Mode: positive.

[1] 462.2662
strong (>30%): 126.022 [C2H8NO3S+] 147.116 [C11H15+] 159.118 161.134 177.128 [C12H17O+] 199.149 [C15H19+] 201.164 [C15H21+] 208.064 [C7H14NO4S+] 215.180 [C16H23+] 337.252 [C24H33O+]
What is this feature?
Ion formula probably C26H40NO4S+. Estimated probability 0.64. Eluted at 2.2 min.

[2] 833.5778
strong (>30%): 184.074 [C5H15NO4P+]
medium (5-30%): 146.980 185.076
weak (<5%): 125.002 646.495 647.506 [C43H67O4+] 648.496 728.488 773.503 830.591
Which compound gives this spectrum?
Ion formula probably C47H82N2O8P+. Eluted at 6.6 min.

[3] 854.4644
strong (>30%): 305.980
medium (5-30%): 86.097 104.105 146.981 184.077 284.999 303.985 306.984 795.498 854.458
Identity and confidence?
Small ions: 86.097 C5H12N+. Eluted at 6.6 min.

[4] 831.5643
strong (>30%): 184.074 [C5H15NO4P+]
medium (5-30%): 115.073 146.984 [C4H4O4P+] 247.248 269.192 [C19H25O+] 645.486 647.512 648.517 771.486 [C44H70NO8P+•] 829.569
Identity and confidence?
Likely the lipid PE 42:9 (C47H76NO8P, [M+NH4]+). Estimated probability 0.76. Eluted at 6.8 min.

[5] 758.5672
strong (>30%): 184.074 [C5H15NO4P+]
medium (5-30%): 83.092 97.105 98.986 125.000 [C2H6O4P+] 146.982 185.075 572.472 755.537 758.570 [C42H81NO8P+ precursor]
Which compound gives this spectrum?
C42H81NO8P+; most likely C42H80NO8P as [M+H]+. No structure assigned. Estimated probability 0.98. Eluted at 7.5 min.

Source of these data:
Sample origin: Mus musculus
MS platform: impact
Material: feces
Genotype: ApoE knockout
Dataset: ApoE-Knockout Mice Hypoxia Antibiotics
Accession: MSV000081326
